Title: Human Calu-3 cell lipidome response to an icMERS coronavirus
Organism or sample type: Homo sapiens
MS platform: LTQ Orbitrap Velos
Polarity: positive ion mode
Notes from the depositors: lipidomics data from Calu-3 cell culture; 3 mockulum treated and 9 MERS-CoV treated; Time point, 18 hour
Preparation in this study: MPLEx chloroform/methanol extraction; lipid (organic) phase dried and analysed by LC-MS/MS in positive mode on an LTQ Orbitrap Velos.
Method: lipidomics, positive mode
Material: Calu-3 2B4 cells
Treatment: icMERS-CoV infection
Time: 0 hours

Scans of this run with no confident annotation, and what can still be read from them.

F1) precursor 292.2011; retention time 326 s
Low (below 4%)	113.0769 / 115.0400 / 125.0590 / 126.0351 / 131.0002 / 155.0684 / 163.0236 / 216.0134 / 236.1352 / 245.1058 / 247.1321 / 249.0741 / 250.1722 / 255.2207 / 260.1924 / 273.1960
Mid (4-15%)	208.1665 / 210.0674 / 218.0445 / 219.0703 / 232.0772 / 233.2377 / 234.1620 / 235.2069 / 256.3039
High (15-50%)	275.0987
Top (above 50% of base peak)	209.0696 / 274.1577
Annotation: Ion formula probably C16H26N3O2+. A better scan would help confirm this. Much of the strong signal is not assigned to this ion.

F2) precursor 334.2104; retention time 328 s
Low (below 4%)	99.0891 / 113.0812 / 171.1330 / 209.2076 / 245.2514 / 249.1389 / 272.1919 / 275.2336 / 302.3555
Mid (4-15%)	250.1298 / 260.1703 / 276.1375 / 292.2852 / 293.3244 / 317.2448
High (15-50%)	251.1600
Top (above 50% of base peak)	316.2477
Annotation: Ion formula probably C18H28N3O3+. A better scan would help confirm this.

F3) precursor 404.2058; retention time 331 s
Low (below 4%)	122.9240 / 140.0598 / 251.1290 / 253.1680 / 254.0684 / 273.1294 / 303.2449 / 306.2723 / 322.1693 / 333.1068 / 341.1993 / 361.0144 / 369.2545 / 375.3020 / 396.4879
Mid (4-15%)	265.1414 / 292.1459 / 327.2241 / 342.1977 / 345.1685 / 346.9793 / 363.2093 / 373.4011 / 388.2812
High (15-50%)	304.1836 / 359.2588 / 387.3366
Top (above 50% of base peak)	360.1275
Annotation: The ion is C22H30NO6+. A better scan would help confirm this. Much of the strong signal is not assigned to this ion.

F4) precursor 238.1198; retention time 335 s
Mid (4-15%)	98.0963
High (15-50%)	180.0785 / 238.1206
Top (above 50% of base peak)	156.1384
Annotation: Ranked ion formulas (unconfirmed): C9H21NO4P+ (95% of fragment height). By mass alone: 156.1384 C9H18NO+, 98.0963 C6H12N+.

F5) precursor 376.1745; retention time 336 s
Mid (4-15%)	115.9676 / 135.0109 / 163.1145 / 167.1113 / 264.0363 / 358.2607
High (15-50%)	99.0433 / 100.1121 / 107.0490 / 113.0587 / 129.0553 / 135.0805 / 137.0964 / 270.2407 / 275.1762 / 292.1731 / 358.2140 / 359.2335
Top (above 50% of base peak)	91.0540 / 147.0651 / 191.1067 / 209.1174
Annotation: Ion formula probably C20H26NO6+. (p = 0.62).
Fragment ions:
- m/z 209.1174 C12H17O3+ (C8H9NO3 lost)
- m/z 191.1067 C12H15O2+ (C8H11NO4 lost)
- m/z 147.0651 C6H11O4+
- m/z 137.0964 C9H13O+
- m/z 135.0805 C9H11O+
- m/z 129.0553 C6H9O3+
- m/z 107.0490 C7H7O+
- m/z 99.0433 C5H7O2+
- m/z 91.0540 C7H7+

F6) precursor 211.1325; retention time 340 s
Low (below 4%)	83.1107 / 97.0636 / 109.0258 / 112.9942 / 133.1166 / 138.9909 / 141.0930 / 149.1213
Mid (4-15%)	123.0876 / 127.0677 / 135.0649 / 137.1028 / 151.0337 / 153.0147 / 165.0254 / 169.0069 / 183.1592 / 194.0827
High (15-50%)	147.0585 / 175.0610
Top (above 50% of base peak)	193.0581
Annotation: The ion is C12H19O3+. A better scan would help confirm this. Much of the strong signal is not assigned to this ion.

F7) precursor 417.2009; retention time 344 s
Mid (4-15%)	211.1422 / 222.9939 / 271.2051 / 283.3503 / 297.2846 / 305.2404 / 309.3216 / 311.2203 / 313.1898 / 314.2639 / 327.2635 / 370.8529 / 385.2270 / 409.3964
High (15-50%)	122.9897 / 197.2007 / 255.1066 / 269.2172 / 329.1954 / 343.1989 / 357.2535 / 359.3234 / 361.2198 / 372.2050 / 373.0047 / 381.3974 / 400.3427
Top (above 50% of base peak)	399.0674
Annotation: Ion formula probably C22H29N2O6+. Much of the strong signal is not assigned to this ion.

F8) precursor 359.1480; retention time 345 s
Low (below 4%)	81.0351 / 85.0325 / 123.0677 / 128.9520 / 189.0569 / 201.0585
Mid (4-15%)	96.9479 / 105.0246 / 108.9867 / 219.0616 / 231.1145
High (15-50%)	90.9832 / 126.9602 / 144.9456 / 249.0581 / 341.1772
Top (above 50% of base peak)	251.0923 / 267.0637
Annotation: Ion formula probably C20H23O6+. Much of the strong signal is not assigned to this ion.

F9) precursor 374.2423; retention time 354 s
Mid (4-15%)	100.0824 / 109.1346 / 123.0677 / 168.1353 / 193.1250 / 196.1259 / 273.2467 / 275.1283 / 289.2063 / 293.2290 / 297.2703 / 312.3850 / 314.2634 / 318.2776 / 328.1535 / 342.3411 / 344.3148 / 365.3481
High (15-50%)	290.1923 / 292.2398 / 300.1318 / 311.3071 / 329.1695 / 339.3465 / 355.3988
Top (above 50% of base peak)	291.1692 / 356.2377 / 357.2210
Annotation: Ion formula probably C21H32N3O3+.

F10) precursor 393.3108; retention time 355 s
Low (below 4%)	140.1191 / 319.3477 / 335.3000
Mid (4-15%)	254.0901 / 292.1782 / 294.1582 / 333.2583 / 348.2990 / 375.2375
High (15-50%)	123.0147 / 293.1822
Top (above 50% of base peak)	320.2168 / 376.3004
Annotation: Ion formula probably C23H41N2O3+. A better scan would help confirm this. Much of the strong signal is not assigned to this ion.

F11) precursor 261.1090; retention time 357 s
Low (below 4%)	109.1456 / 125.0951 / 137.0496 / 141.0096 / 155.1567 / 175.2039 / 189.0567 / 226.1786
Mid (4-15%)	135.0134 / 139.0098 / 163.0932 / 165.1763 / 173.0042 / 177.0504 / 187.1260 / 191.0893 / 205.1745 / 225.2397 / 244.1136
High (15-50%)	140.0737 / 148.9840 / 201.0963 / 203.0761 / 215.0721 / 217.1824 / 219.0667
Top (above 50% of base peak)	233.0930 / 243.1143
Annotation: Ion formula probably C13H18NaO4+. A better scan would help confirm this. Much of the strong signal is not assigned to this ion.

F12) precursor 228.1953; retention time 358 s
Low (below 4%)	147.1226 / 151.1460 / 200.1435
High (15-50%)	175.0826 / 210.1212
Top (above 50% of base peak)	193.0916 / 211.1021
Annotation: Ion formula probably C13H26NO2+. A better scan would help confirm this. Much of the strong signal is not assigned to this ion.

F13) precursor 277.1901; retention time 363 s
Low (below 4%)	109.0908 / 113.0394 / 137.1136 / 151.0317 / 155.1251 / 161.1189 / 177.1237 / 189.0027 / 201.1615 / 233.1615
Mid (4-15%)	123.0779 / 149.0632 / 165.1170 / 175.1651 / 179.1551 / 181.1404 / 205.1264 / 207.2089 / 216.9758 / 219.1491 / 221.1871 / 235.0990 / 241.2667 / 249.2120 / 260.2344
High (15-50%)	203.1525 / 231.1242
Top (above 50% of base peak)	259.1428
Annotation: Ion formula probably C16H25N2O2+. A better scan would help confirm this. Much of the strong signal is not assigned to this ion.

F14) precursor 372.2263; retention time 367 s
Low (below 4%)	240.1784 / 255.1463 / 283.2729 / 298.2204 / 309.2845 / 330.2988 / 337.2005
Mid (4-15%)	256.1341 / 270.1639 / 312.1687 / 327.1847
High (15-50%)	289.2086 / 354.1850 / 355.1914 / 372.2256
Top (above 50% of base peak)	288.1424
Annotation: Ion formula probably C21H30N3O3+. A better scan would help confirm this. Much of the strong signal is not assigned to this ion.

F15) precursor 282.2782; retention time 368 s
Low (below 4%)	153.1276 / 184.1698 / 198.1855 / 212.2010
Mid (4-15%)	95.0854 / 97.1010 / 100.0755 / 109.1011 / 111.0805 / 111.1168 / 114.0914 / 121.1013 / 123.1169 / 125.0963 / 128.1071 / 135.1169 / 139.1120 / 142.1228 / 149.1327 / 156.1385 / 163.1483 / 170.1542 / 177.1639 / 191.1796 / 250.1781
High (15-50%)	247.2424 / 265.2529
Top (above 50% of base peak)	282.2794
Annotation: A weak lead: FA 18:1 amide, C18H35NO, [M+H]+. (p = 0.61).
Fragment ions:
- m/z 282.2794 C18H36NO+ (precursor)
- m/z 265.2529 C18H33O+ (NH3 lost)
- m/z 247.2424 C18H31+ (H2O + NH3 lost)
- m/z 212.2010 C13H26NO+ (C5H10 lost)
- m/z 198.1855 C12H24NO+ (C6H12 lost)
- m/z 184.1698 C11H22NO+ (C7H14 lost)
- m/z 170.1542 C10H20NO+ (C8H16 lost)
- m/z 156.1385 C9H18NO+ (C9H18 lost)
- m/z 153.1276 C10H17O+ (C8H19N lost)
- m/z 149.1327 C11H17+ (C7H19NO lost)
- m/z 142.1228 C8H16NO+ (C10H20 lost)
- m/z 139.1120 C9H15O+ (C9H21N lost)
- m/z 135.1169 C10H15+ (C8H21NO lost)
- m/z 128.1071 C7H14NO+ (C11H22 lost)
- m/z 125.0963 C8H13O+ (C10H23N lost)
- m/z 123.1169 C9H15+ (C9H21NO lost)
- m/z 121.1013 C9H13+ (C9H23NO lost)
- m/z 114.0914 C6H12NO+ (C12H24 lost)
- m/z 111.1168 C8H15+ (C10H21NO lost)
- m/z 111.0805 C7H11O+ (C11H25N lost)
- m/z 109.1011 C8H13+ (C10H23NO lost)
- m/z 100.0755 C5H10NO+ (C13H26 lost)
- m/z 97.1010 C7H13+ (C11H23NO lost)
- m/z 95.0854 C7H11+ (C11H25NO lost)

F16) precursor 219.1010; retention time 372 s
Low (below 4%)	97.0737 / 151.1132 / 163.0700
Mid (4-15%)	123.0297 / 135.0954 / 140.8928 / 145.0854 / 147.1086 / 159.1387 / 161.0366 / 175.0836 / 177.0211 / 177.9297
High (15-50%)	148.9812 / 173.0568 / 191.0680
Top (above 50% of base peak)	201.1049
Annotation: The ion is C13H15O3+. A better scan would help confirm this. Much of the strong signal is not assigned to this ion.

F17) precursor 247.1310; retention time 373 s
Low (below 4%)	121.1011 / 147.0806 / 149.0961 / 149.1324 / 151.0756 / 173.1318 / 175.1114 / 189.1277 / 205.0849 / 205.1225 / 205.1586 / 211.1488 / 219.0569
Mid (4-15%)	125.0597 / 135.0805 / 135.1167 / 137.0962 / 173.0960 / 177.0910 / 187.1118 / 189.0910 / 191.1067 / 201.1274 / 219.1382 / 229.1221 / 229.1589
High (15-50%)	149.0597
Top (above 50% of base peak)	247.1314
Annotation: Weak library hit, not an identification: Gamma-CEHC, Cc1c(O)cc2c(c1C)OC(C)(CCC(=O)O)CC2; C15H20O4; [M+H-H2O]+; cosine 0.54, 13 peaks. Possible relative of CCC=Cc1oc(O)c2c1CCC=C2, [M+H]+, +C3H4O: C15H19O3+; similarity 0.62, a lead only. Ranked ion formulas (unconfirmed): C15H19O3+ (91% of fragment height). Under C15H19O3+: peaks explained: 229.1221 C15H17O2+, 219.1382 C14H19O2+, 205.1225 C13H17O2+, 201.1274 C14H17O+, 191.1067 C12H15O2+, 189.1277 C13H17O+, 189.0910 C12H13O2+, 187.1118 C13H15O+, 177.0910 C11H13O2+, 175.1114 C12H15O+, 173.1318 C13H17+, 173.0960 C12H13O+, 151.0756 C9H11O2+, 149.1324 C11H17+, 149.0961 C10H13O+, 149.0597 C9H9O2+, 147.0806 C10H11O+, 137.0962 C9H13O+, 135.1167 C10H15+, 135.0805 C9H11O+, 125.0597 C7H9O2+, 121.1011 C9H13+. Neutral losses: H2O to 229.1221, CH2O2 to 201.1274, C2H4O2 to 187.1118, C2H2O3 to 173.1318.

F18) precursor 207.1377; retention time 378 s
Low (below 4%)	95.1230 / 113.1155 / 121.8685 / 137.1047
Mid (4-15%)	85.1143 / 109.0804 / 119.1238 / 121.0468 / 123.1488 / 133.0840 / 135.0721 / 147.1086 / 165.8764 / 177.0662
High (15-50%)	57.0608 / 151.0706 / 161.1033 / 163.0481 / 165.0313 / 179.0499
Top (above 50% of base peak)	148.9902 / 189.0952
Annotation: The ion is C13H19O2+. A better scan would help confirm this. Much of the strong signal is not assigned to this ion.

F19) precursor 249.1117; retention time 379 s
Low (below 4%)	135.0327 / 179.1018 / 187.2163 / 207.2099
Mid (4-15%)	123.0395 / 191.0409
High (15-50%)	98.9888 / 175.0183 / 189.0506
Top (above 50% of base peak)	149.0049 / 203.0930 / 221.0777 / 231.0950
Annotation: The ion is C14H17O4+. A better scan would help confirm this. Much of the strong signal is not assigned to this ion.
